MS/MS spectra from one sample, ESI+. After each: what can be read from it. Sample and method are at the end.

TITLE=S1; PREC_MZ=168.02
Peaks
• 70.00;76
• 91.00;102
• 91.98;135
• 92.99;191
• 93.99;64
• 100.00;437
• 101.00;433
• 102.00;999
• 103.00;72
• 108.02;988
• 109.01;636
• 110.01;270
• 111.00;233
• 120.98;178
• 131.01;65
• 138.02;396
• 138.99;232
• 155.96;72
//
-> Likely magnesium adduct ion: MgC5H8N2OS+. (p = 0.67). tR 192 s.

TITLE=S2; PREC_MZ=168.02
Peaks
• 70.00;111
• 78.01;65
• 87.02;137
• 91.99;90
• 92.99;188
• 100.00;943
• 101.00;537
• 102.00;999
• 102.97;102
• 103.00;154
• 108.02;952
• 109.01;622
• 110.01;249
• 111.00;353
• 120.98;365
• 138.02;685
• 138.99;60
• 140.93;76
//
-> Likely magnesium adduct ion: MgC5H8N2OS+. (p = 0.67). tR 190 s.

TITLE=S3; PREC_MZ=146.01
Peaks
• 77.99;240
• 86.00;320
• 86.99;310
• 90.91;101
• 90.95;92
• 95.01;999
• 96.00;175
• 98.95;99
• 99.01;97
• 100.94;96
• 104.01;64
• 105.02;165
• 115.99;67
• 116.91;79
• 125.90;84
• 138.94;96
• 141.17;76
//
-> Reads as inorganic or metal-containing ion. This scan alone may not settle the call. (p = 0.73). tR 232 s.

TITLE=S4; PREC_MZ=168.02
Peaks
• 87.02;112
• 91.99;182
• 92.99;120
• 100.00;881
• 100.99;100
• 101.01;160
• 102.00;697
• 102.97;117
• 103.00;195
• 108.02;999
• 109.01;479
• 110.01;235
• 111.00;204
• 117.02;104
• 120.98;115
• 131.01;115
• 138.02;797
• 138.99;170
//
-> Likely magnesium adduct ion: MgC5H8N2OS+. (p = 0.67). tR 171 s.

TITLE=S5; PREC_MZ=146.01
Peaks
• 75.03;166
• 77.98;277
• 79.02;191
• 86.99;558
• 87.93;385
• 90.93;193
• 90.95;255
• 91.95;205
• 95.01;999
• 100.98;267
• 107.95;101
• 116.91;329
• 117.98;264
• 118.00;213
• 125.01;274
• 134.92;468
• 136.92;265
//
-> Reads as inorganic or metal-containing ion. This scan alone may not settle the call. (p = 0.69). tR 231 s.

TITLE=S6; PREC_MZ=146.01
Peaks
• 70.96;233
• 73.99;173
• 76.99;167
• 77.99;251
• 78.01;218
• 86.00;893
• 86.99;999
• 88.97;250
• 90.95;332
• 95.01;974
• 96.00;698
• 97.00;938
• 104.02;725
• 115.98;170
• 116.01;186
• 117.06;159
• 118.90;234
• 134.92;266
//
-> Reads as inorganic or metal-containing ion. This scan alone may not settle the call. (p = 0.73). tR 187 s.

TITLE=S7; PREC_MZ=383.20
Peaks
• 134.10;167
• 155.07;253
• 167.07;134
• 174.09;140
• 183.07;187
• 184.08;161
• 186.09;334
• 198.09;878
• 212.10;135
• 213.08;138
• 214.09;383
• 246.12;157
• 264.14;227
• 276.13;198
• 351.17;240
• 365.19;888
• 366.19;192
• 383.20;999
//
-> Likely formula C22H26N2O4 ([M+H]+, ion C22H27N2O4+). (p = 0.79). tR 154 s.

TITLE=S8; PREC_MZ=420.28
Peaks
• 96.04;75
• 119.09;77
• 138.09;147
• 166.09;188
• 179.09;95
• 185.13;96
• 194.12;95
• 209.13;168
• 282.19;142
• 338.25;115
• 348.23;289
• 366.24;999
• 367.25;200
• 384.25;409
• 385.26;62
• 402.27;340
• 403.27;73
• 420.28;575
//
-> Likely formula C24H37NO5 ([M+H]+, ion C24H38NO5+). (p = 0.83). tR 186 s.

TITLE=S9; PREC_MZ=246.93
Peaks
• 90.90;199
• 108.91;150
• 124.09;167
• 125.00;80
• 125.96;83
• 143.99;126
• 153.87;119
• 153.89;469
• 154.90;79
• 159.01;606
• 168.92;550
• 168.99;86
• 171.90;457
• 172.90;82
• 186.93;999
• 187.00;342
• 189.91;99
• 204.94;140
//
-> Reads as inorganic or metal-containing ion. This scan alone may not settle the call. (p = 0.66). tR 225 s.

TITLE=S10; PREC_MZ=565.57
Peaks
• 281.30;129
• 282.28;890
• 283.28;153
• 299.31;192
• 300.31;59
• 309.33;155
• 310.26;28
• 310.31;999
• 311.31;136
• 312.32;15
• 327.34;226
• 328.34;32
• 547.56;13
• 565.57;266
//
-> [M+H]+ of C36H72N2O2; a weak lead is N-[2-(hexadecanoylamino)ethyl]octadecanamide, CCCCCCCCCCCCCCCCCC(=O)NCCNC(=O)CCCCCCCCCCCCCCC or something close to it. This scan alone may not settle the call. (p = 0.69). tR 340 s.
Ranked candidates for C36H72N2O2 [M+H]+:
N-[2-(hexadecanoylamino)ethyl]octadecanamide, CCCCCCCCCCCCCCCCCC(=O)NCCNC(=O)CCCCCCCCCCCCCCC (69%)
other (31%)

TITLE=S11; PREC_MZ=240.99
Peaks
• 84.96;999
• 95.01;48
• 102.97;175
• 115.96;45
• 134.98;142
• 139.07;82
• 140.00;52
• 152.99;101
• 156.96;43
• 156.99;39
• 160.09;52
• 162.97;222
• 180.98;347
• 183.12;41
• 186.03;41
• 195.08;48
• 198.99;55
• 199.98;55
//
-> Reads as inorganic or metal-containing ion. (p = 0.80). tR 168 s.

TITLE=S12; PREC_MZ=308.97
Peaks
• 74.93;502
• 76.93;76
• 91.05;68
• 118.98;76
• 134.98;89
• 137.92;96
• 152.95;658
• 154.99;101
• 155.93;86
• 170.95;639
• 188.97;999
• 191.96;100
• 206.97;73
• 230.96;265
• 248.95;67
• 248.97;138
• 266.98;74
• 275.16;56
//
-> Reads as inorganic or metal-containing ion. (p = 0.80). tR 218 s.

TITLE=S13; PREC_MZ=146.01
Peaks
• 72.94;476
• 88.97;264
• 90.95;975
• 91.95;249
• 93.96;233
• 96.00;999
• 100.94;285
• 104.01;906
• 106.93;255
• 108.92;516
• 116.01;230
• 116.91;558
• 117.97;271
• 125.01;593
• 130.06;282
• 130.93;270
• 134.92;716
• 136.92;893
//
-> Reads as inorganic or metal-containing ion. This scan alone may not settle the call. (p = 0.77). tR 155 s.

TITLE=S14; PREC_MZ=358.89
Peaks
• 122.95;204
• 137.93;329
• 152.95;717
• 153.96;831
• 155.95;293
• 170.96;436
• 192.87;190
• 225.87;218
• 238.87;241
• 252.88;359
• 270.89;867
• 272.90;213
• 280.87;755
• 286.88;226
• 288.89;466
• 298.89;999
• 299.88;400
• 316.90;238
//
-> Reads as inorganic or metal-containing ion. This scan alone may not settle the call. (p = 0.73). tR 337 s.

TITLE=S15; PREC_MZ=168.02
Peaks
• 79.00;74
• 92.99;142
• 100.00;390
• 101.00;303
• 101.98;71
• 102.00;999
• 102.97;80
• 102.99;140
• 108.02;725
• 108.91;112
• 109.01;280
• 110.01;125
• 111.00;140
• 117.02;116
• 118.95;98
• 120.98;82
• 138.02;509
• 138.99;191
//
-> Likely magnesium adduct ion: MgC5H8N2OS+. (p = 0.55). tR 220 s.

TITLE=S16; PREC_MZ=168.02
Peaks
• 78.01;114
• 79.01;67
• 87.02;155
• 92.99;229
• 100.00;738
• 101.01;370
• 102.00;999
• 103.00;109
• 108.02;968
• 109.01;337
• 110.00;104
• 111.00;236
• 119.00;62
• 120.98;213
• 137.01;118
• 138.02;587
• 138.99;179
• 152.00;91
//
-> Likely magnesium adduct ion: MgC5H8N2OS+. (p = 0.67). tR 175 s.

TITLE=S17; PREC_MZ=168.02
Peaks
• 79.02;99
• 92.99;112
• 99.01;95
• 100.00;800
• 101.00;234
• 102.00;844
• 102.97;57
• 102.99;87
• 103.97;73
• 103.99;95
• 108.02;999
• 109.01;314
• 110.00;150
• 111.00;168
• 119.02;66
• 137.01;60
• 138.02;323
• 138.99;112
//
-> Likely magnesium adduct ion: MgC5H8N2OS+. (p = 0.67). tR 169 s.

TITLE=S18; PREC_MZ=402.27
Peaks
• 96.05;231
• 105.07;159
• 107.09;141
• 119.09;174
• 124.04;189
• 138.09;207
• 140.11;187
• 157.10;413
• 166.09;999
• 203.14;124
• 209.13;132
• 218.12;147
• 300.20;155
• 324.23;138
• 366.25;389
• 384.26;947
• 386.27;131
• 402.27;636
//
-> Likely formula C24H35NO4 ([M+H]+, ion C24H36NO4+). (p = 0.73). tR 204 s.
Ranked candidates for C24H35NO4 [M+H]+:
Aspochalasin D, CC1=CC2C=C(C)C(C)C3C(CC(C)C)N=C(O)C23C(=O)C=CC(O)C(O)CC1 (30%)
Aspergillin PZ, CC1=CC2C3C(CC(=O)C24C(=O)NC(CC(C)C)C4C1C)C1OC3(C)CCC1O (7%)
CC1=CC2C3C4OC(C)(CCC4O)C3CC(=O)C23C(=O)NC(CC(C)C)C3C1C (5%)
other (58%)

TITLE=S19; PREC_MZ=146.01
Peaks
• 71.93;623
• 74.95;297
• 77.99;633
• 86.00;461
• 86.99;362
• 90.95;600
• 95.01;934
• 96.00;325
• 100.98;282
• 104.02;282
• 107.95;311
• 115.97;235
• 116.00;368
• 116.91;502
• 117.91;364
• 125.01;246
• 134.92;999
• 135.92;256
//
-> Reads as inorganic or metal-containing ion. This scan alone may not settle the call. (p = 0.74). tR 185 s.

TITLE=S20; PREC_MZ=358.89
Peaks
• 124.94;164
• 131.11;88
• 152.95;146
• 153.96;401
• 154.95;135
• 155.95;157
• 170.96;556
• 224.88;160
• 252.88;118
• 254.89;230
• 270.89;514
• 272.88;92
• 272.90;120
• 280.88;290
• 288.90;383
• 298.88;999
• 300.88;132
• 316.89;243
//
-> Reads as inorganic or metal-containing ion. This scan alone may not settle the call. (p = 0.58). tR 334 s.

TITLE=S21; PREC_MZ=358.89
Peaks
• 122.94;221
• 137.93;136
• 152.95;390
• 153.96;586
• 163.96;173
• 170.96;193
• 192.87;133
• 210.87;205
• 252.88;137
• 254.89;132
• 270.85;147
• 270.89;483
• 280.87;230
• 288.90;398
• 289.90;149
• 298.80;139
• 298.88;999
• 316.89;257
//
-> Reads as inorganic or metal-containing ion. This scan alone may not settle the call. (p = 0.75). tR 341 s.

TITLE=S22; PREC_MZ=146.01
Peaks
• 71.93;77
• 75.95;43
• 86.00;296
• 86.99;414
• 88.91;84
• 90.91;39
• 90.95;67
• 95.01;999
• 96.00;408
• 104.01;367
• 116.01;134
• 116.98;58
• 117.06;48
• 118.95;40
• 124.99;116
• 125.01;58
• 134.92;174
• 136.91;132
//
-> Reads as inorganic or metal-containing ion. This scan alone may not settle the call. (p = 0.75). tR 233 s.

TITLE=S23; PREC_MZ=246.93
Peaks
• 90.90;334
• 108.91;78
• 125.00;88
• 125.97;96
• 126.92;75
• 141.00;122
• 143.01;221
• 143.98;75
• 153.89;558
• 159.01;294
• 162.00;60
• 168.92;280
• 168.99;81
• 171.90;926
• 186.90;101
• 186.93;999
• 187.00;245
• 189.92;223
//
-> Reads as inorganic or metal-containing ion. This scan alone may not settle the call. (p = 0.52). tR 221 s.

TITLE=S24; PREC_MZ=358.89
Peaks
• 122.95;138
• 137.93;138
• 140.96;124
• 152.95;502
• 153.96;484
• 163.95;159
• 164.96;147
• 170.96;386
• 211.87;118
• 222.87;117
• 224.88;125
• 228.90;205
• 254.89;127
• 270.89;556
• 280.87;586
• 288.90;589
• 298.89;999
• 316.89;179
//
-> Reads as inorganic or metal-containing ion. This scan alone may not settle the call. (p = 0.74). tR 352 s.

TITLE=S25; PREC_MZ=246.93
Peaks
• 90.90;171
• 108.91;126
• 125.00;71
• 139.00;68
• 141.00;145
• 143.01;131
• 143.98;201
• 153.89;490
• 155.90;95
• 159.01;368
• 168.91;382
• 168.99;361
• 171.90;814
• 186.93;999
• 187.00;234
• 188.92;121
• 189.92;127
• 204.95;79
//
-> Reads as inorganic or metal-containing ion. This scan alone may not settle the call. (p = 0.63). tR 223 s.

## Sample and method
MS platform: Maxis II HD Bruker q-TOF
Sample metadata: run type: standard
Title: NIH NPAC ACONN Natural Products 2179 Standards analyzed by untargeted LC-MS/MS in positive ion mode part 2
